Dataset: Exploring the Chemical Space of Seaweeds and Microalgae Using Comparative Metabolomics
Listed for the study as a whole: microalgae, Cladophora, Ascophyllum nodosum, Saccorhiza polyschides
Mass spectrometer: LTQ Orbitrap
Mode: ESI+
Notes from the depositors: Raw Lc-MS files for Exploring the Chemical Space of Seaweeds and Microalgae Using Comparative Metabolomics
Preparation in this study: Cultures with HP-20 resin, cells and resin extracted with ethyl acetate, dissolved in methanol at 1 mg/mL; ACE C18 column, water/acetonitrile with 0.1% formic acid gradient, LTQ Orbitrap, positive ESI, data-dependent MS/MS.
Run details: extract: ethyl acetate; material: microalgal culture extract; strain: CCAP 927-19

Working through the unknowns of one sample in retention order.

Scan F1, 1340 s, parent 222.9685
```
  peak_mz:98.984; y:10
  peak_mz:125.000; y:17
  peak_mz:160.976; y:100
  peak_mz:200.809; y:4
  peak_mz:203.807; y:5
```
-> Best ion formula, uncertain: C4H10Cl2O4P+. Class: Organic phosphoric acids and derivatives. May be an in-source fragment.

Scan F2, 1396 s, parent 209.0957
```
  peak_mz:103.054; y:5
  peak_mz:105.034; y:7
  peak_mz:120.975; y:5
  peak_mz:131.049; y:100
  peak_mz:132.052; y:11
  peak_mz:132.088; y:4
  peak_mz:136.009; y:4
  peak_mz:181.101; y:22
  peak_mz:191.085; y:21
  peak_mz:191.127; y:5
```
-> Precursor loses H2O to 191.085, CO to 181.101, C6H6 to 131.049. Tentative formulas, best first: C15H13O+ 0.89. Under C15H13O+: peaks explained: 191.085 C15H11+, 181.101 C14H13+, 131.049 C9H7O+, 105.034 C7H5O+, 103.054 C8H7+. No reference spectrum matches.

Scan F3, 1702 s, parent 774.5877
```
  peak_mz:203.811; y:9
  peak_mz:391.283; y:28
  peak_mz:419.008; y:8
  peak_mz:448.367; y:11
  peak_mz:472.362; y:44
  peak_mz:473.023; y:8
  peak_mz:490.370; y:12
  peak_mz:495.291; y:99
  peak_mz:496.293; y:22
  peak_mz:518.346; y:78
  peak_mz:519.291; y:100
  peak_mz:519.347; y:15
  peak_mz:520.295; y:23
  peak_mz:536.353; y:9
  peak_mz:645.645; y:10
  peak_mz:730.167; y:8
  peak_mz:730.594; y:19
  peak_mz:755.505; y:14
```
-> Best ion formula, uncertain: C46H80NO8+. This ion alone may not settle the call.

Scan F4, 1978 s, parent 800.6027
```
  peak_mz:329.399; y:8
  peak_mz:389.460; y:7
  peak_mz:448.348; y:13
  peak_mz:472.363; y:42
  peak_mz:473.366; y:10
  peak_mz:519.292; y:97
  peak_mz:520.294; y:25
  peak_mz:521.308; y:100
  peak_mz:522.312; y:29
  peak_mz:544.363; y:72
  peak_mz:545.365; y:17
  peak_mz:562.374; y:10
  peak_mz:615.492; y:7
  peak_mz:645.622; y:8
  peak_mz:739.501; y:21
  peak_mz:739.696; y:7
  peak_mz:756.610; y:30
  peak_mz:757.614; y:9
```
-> Best ion formula, uncertain: C48H82NO8+.

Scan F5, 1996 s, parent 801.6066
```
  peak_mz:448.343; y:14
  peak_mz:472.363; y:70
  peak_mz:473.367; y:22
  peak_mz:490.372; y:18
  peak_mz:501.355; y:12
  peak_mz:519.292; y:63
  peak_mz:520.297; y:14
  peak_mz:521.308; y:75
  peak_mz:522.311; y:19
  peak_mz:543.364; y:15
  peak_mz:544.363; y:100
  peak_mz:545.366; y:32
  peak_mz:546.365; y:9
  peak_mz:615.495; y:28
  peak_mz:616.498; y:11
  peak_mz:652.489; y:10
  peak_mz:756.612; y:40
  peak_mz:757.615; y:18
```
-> Best ion formula, uncertain: C48H82NO8+. What was isolated is the M+1 isotope of that ion.

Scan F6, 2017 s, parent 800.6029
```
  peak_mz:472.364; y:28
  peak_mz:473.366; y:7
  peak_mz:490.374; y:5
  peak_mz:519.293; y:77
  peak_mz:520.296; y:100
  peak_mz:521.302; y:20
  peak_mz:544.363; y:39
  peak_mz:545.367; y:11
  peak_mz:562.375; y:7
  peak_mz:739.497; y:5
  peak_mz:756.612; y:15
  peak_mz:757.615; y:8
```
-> Best ion formula, uncertain: C48H82NO8+.

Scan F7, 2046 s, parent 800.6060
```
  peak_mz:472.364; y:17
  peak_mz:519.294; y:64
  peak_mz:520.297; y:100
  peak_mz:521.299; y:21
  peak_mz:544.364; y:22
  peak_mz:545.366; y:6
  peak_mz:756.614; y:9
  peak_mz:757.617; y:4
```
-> Best ion formula, uncertain: C48H82NO8+.

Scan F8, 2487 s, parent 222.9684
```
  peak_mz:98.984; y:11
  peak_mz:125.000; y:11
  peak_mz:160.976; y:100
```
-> Best ion formula, uncertain: C4H10Cl2O4P+. May be an in-source fragment.
